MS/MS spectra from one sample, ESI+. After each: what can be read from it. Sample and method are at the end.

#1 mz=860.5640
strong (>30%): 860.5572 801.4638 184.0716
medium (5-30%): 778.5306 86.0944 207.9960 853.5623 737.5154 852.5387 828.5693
Best ion formula, uncertain: C50H80NNaO7P+. Another ion of the same compound would help confirm this. RT 359 s.

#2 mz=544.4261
strong (>30%): 544.4214 [precursor] 104.1075 [C5H14NO+]
medium (5-30%): 329.1963 [C17H29O6+] 89.0596 91.0540 [C7H7+] 71.0857 [C5H11+] 485.2661 199.2076
weak (<5%): 239.1479 [C10H23O6+] 117.0876
Best ion formula, uncertain: C30H58NO7+. Another ion of the same compound would help confirm this. (p = 0.71). RT 236 s.

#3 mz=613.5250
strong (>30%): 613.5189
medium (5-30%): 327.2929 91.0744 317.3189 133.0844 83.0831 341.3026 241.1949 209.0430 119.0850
Best ion formula, uncertain: C40H69O4+. RT 343 s.

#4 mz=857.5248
strong (>30%): 597.4874
medium (5-30%): 267.2099 598.4899 555.2966 857.5236 [precursor] 313.2708 243.2101 [C18H27+]
weak (<5%): 597.3328 579.4678 549.0163
A weak lead: PI 36:5, C45H77O13P, [M+H]+. (p = 0.65). RT 321 s.

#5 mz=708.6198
strong (>30%): 655.5667 [C43H75O4+ (2 H2O + NH3 lost)]
medium (5-30%): 637.5529 [C43H73O3+ (H9NO3 lost)] 656.5720 638.5602 433.0851
weak (<5%): 619.5394 548.3369 363.3041 161.1302 691.5905
C43H82NO6+; most likely C43H78O6 as [M+NH4]+. No structure assigned. Class: Steroids and steroid derivatives. (p = 0.77). RT 257 s.
Structure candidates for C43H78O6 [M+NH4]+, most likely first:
- CC(CCC(=O)OCCCCCCCCCCCCCCCCCCCO)C1CCC2C3C(O)CC4CC(O)CCC4(C)C3CC(O)C12C (in silico), p=0.13
- CCCCCCCCCCCCCCCC(=O)OCC(C)C(O)CCC(C)C1CCC2C3C(O)CC4CC(O)CCC4(C)C3CC(O)C12C (in silico), p=0.03
- not listed, p=0.84

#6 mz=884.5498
strong (>30%): 802.5364 [C46H77NO8P+ (C4H2O2 lost)] 884.5480 [precursor] 803.5342
medium (5-30%): 184.0760 [C12H10NO+] 816.8340
weak (<5%): 190.1217 [C12H16NO+]
Best ion formula, uncertain: C50H79NO10P+. (p = 0.53). RT 361 s.

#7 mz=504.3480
strong (>30%): 504.3426 [precursor] 445.2692 [C21H43NaO6P+ (C3H9N lost)]
medium (5-30%): 104.1064 [C5H14NO+] 422.2648
weak (<5%): 347.1957 [C15H33NaO5P+ (C9H19NO lost)] 105.1102 363.1724 262.9799 502.1326
A weak lead: LPC O-16:0, C24H52NO6P, [M+Na]+. (p = 0.51). RT 232 s.

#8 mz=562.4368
strong (>30%): 307.2632 [C20H35O2+]
medium (5-30%): 89.0594 95.0836 79.0558 147.1151 87.0439 [C4H7O2+] 81.0702 [C6H9+]
weak (<5%): 307.1996 69.0694 [C5H9+] 481.1794
[M+NH4]+ of C30H56O8; a weak lead is CCCCCC=CCC=CCCCCCCCC(=O)OCCOCCOCCOCCOCCOCCO or something close to it. Class: Fatty Acyls. (p = 0.61). RT 234 s.
Structure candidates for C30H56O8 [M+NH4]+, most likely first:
- CCCCCC=CCC=CCCCCCCCC(=O)OCCOCCOCCOCCOCCOCCO, p=0.61
- not listed, p=0.39

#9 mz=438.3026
strong (>30%): 266.2841 [C18H36N+ (C3H9O6P lost)] 284.2917
medium (5-30%): 267.2828 89.0607 155.0086 133.0842 143.1065 [C8H15O2+] 273.1868 62.0579 71.0855 [C5H11+]
Probably LPE O-16:1, C21H44NO6P, as [M+H]+. A better scan would help confirm this. (p = 0.86). RT 233 s.

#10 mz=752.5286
strong (>30%): 611.5046 [C40H67O4+ (C2H8NO4P lost)]
medium (5-30%): 612.5032 71.0833 313.2735 [C19H37O3+] 752.5192 [precursor] 184.0699 69.0691 [C5H9+] 211.1465 133.1050
Best ion formula, uncertain: C42H75NO8P+. Class: Glycerophospholipids. (p = 0.83). RT 376 s.

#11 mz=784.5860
strong (>30%): 784.5757 [precursor] 309.2781 [C20H37O2+] 767.5474 [C40H79O13+ (NH3 lost)]
medium (5-30%): 544.3301 [C24H50NO12+] 310.2795 335.2953 [C22H39O2+]
weak (<5%): 283.2622 [C18H35O2+] 687.3326 310.7987 175.1314
C40H82NO13+; most likely C40H78O13 as [M+NH4]+. No structure assigned. (p = 0.77). RT 243 s.
Structure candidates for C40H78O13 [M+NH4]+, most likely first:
- CCCCCCCCC=CCCCCCCCC(=O)OCCOCCOCCOCCOCCOCCOCCOCCOCCOCCOCCO (in silico), p=0.20
- not listed, p=0.80

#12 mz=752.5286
strong (>30%): 752.5199 [precursor]
medium (5-30%): 569.4509 146.9786
weak (<5%): 184.0726 693.4445 [C37H67NaO8P+ (C3H9N lost)]
Probably PC 32:2, C40H76NO8P, as [M+Na]+. (p = 0.87). RT 357 s.

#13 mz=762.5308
strong (>30%): 621.4872 762.5204 [precursor] 184.0728 [C5H15NO4P+]
medium (5-30%): 622.4910 337.2751 [C21H37O3+]
weak (<5%): 137.1330 [C10H17+] 263.2366 576.9329 119.0851 177.1584
C40H77NO10P+; most likely C40H76NO10P as [M+H]+. No structure assigned. Class: Glycerophospholipids. (p = 0.85). RT 356 s.

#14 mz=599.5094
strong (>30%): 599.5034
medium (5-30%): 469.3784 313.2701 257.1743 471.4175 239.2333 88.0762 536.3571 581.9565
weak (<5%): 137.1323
Best ion formula, uncertain: C39H67O4+. A better scan would help confirm this. RT 336 s.

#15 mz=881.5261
strong (>30%): 621.4872
medium (5-30%): 622.4883 337.2736 [C21H37O3+] 109.0984 319.2634 [C21H35O2+] 881.5146 [precursor]
weak (<5%): 189.1622 267.2087 342.2551 459.3495
A weak lead: PI 38:7, C47H77O13P, [M+H]+. (p = 0.52). RT 308 s.

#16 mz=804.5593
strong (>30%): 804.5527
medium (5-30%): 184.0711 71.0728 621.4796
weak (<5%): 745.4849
Best ion formula, uncertain: C44H80NNaO8P+. Class: Glycerophospholipids. A better scan would help confirm this. (p = 0.79). RT 376 s.

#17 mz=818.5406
strong (>30%): 818.5330 [precursor]
medium (5-30%): 86.0974 [C5H12N+] 759.4561 [C41H69NaO9P+ (C3H9N lost)] 136.1216 635.4583 128.0676 [C4H11NNaO2+] 798.4053
weak (<5%): 807.4825 790.4617 739.5030 [C43H73NaO6P+ (CH5NO3 lost)]
Best ion formula, uncertain: C44H78NNaO9P+. (p = 0.56). RT 315 s.

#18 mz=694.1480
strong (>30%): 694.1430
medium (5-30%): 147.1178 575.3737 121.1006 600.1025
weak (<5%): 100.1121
Best ion formula, uncertain: C36H31N3O6P3+. RT 311 s.

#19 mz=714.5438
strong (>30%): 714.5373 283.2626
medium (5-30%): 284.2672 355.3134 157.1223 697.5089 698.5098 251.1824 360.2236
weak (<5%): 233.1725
Neutral losses: NH3 to 697.5089. RT 242 s.

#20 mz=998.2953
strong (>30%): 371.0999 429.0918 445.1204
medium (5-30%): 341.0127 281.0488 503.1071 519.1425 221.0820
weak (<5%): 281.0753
Reads as siloxane background ion. (p = 0.95). RT 371 s.

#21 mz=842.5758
strong (>30%): 842.5641 [precursor] 783.4962 [C44H73NaO8P+ (C3H9N lost)]
medium (5-30%): 659.5035 146.9807 [C2H5NaO4P+] 784.5876 455.2400 659.6603
weak (<5%): 784.4882 [C43H72NNaO8P+ (C4H10 lost)]
C47H82NNaO8P+; most likely C47H82NO8P as [M+Na]+. No structure assigned. Class: Glycerophospholipids. (p = 0.88). RT 377 s.

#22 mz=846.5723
strong (>30%): 846.5632 [precursor] 184.0723 [C5H15NO4P+]
weak (<5%): 341.3031 [C21H41O3+] 579.3029
C48H81NO9P+; most likely C48H80NO9P as [M+H]+. No structure assigned. (p = 0.81). RT 345 s.

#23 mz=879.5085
strong (>30%): 879.4978 [precursor]
medium (5-30%): 71.0855 [C5H11+] 790.4824 820.4485 [C42H70NaO12P+•]
weak (<5%): 734.4732 695.4412 133.0817 862.6218 833.4922 [C44H75NaO11P+ (CH2O2 lost)] 619.4698
[M+Na]+ of PI 36:5, C45H77O13P. A better scan would help confirm this. (p = 0.90). RT 321 s.

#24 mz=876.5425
strong (>30%): 876.5347 [precursor]
medium (5-30%): 184.0732 [C5H15NO4P+] 599.2032 470.2688 85.0984 575.0956
weak (<5%): 816.2610
Best ion formula, uncertain: C48H79NO11P+. (p = 0.59). RT 237 s.
Structure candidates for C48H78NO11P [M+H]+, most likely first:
- CCC=CCC(O)C=CC=CC=CC(O)CC=CCC=CCCC(=O)OCC(COP(=O)([O-])OCC[N+](C)(C)C)OC(=O)CCCCCCCCc1oc(CCC)c(C)c1C, p=0.17
- CCC=CCC(O)C=CC=CCC=CC=CC(O)C=CCCCC(=O)OC(COC(=O)CCCCCCCCc1oc(CCC)c(C)c1C)COP(=O)([O-])OCC[N+](C)(C)C, p=0.07
- CCC=CCC(O)C=CC=CCC=CC=CC(O)C=CCCCC(=O)OCC(COP(=O)([O-])OCC[N+](C)(C)C)OC(=O)CCCCCCCCc1oc(CCC)c(C)c1C, p=0.03
- not listed, p=0.73

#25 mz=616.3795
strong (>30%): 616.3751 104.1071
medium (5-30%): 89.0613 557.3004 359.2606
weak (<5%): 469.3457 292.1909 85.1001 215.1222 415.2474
Neutral losses: C3H9N to 557.3004. Fragments with one fitting formula: 104.1071 C5H14NO+, 85.1001 C6H13+. Possible markers: 104.1071 (choline). RT 288 s.

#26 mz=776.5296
strong (>30%): 184.0736 [C5H15NO4P+]
medium (5-30%): 593.4524 591.5341 [C38H71O4+ (C6H4NO4P lost)] 717.4514 [C41H66O8P+ (C3H9N lost)]
weak (<5%): 394.2357 604.5338 185.0535
Probably PC 36:7, C44H74NO8P, as [M+H]+. A better scan would help confirm this. (p = 0.72). RT 357 s.

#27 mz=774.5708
strong (>30%): 774.5637 [precursor] 184.0727 [C5H15NO4P+] 142.0940
medium (5-30%): 465.2306
weak (<5%): 591.4367 [C32H64O7P+ (C10H17NO2 lost)]
Probably PC 34:2;O, C42H80NO9P, as [M+H]+. (p = 0.81). RT 332 s.

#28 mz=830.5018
strong (>30%): 830.4938 [precursor]
medium (5-30%): 207.9972 [C3H8NNaO6P+] 645.4901
weak (<5%): 549.4897 743.4641 686.4685 461.9529 570.3163
C44H74NNaO10P+; most likely C44H74NO10P as [M+Na]+. No structure assigned. Class: Glycerophospholipids. (p = 0.73). RT 330 s.

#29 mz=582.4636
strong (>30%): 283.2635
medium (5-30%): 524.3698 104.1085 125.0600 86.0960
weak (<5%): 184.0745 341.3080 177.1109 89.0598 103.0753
Fragments with one fitting formula: 125.0600 C7H9O2+, 86.0960 C5H12N+. RT 248 s.

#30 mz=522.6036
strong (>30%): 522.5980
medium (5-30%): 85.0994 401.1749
Best ion formula, uncertain: C36H76N+. A better scan would help confirm this. RT 310 s.

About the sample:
MS platform: 6560 Q-TOF LC/MS
Study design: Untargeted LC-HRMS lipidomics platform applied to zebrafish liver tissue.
Run details: run type: pooled QC
Dataset: Lipidomics of zebrafish liver tissues
Tags: lipidomics
